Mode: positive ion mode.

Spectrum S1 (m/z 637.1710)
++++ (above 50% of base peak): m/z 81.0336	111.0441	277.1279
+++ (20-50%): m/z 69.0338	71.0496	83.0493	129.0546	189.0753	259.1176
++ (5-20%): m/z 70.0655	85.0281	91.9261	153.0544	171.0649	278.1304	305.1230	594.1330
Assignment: Low-mass fragments fit 85.0281 C4H5O2+, 83.0493 C5H7O+, 81.0336 C5H5O+, 71.0496 C4H7O+, 70.0655 C4H8N+, 69.0338 C4H5O+. Ranked ion formulas (unconfirmed): C36H29O11+, score 0.48. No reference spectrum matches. Retention time: 52 s.

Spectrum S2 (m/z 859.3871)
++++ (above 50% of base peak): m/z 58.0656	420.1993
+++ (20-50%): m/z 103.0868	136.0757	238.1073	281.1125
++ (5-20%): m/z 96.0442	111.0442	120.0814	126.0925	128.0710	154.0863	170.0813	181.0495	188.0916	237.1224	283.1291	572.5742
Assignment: Low-mass fragments fit 128.0710 C6H10NO2+, 120.0814 C8H10N+, 111.0442 C6H7O2+, 103.0868 C4H11N2O+, 58.0656 C3H8N+. No confident formula. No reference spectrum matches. Retention time: 52 s.

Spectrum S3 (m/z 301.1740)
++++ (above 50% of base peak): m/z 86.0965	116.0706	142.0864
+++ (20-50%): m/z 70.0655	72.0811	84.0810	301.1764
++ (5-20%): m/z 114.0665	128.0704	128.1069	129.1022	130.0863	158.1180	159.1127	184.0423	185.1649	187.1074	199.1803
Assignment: Likely formula C14H24N2O5 ([M+H]+, ion C14H25N2O5+). Likely class: Carboxylic acids and derivatives. Retention time: 60 s.
Peak formulas, by exact mass: 70.0655: C4H8N+; 72.0811: C4H10N+; 84.0810: C5H10N+; 86.0965: C5H12N+; 116.0706: C5H10NO2+; 128.0704: C6H10NO2+; 128.1069: C7H14NO+; 129.1022: C6H13N2O+; 130.0863: C6H12NO2+; 142.0864: C7H12NO2+; 158.1180: C8H16NO2+; 159.1127: C7H15N2O2+; 185.1649: C10H21N2O+; 187.1074: C8H15N2O3+; 199.1803: C11H23N2O+; 301.1764: C14H25N2O5+ precursor

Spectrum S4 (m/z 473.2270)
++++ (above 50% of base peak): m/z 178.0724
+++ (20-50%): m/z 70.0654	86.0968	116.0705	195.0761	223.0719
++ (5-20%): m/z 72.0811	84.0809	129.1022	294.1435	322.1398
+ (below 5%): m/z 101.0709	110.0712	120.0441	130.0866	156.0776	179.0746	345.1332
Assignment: Low-mass fragments fit 116.0705 C5H10NO2+, 86.0968 C5H12N+, 84.0809 C5H10N+, 72.0811 C4H10N+, 70.0654 C4H8N+. Commonly read as 84.0809 (lysine or pipecolate immonium), 70.0654 (proline immonium), though other structures fit. No confident formula. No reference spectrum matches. Retention time: 67 s.

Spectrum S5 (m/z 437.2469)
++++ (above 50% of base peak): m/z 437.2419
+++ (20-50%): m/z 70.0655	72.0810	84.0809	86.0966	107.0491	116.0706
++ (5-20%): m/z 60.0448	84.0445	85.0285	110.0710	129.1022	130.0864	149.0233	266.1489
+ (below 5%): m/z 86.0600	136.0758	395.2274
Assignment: Low-mass fragments fit 130.0864 C6H12NO2+, 116.0706 C5H10NO2+, 110.0710 C5H8N3+, 86.0966 C5H12N+, 86.0600 C4H8NO+, 85.0285 C4H5O2+, 84.0809 C5H10N+, 84.0445 C4H6NO+, 72.0810 C4H10N+, 70.0655 C4H8N+, 60.0448 C2H6NO+. Commonly read as 110.0710 (histidine immonium), 86.0966 (leucine or isoleucine immonium), 84.0809 (lysine or pipecolate immonium), though other structures fit. Ranked ion formulas (unconfirmed): C23H37N2O4S+, score 0.29. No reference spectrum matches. Retention time: 87 s.

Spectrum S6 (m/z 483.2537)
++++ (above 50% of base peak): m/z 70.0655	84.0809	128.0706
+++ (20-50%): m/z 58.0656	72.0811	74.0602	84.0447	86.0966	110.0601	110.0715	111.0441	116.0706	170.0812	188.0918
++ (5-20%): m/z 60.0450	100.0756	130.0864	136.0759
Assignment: Low-mass fragments fit 136.0759 C8H10NO+, 130.0864 C6H12NO2+, 116.0706 C5H10NO2+, 86.0966 C5H12N+, 84.0809 C5H10N+, 84.0447 C4H6NO+, 74.0602 C3H8NO+, 72.0811 C4H10N+, 70.0655 C4H8N+, 60.0450 C2H6NO+, 58.0656 C3H8N+. Commonly read as 136.0759 (tyrosine immonium), 84.0809 (lysine or pipecolate immonium), 84.0447 (glutamate or glutamine fragment), though other structures fit. Ranked ion formulas (unconfirmed): C20H39N2O11+, score 0.20. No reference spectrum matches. Retention time: 97 s.

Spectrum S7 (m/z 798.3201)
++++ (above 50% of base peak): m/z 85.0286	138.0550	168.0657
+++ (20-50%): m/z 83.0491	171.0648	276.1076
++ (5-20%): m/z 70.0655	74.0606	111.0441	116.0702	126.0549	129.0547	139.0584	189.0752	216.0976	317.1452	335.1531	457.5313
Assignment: Low-mass fragments fit 116.0702 C5H10NO2+, 85.0286 C4H5O2+, 74.0606 C3H8NO+, 70.0655 C4H8N+. Commonly read as 70.0655 (proline immonium), though other structures fit. No confident formula. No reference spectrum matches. Retention time: 98 s.

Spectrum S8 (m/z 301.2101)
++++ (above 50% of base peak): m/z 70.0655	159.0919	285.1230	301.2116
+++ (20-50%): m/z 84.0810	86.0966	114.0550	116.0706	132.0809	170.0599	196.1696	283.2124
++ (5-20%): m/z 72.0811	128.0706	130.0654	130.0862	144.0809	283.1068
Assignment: Likely formula C15H28N2O4 ([M+H]+, ion C15H29N2O4+). Retention time: 121 s.
Peak formulas, by exact mass: 70.0655: C4H8N+; 72.0811: C4H10N+; 84.0810: C5H10N+; 86.0966: C5H12N+; 114.0550: C5H8NO2+; 116.0706: C5H10NO2+; 128.0706: C6H10NO2+; 130.0654: C9H8N+; 130.0862: C6H12NO2+; 132.0809: C9H10N+; 144.0809: C10H10N+; 159.0919: C10H11N2+; 196.1696: C12H22NO+; 301.2116: C15H29N2O4+ precursor
Chance of each structure for C15H28N2O4 [M+H]+: CCCCCCC(=O)NCCCCC(NC(C)=O)C(=O)O (in silico), p=15%; CCCCCCC(=O)NC(CCCCNC(C)=O)C(=O)O (in silico), p=3%; something else, p=82%

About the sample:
Organism or sample type: Mus musculus
Instrument: Q Exactive
Study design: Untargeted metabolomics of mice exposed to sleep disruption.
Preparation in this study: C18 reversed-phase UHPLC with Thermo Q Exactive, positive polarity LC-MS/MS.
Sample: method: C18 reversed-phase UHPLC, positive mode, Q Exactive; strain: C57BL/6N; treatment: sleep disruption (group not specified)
Title: ONR MouseStudy
Tags: Sleep disruption
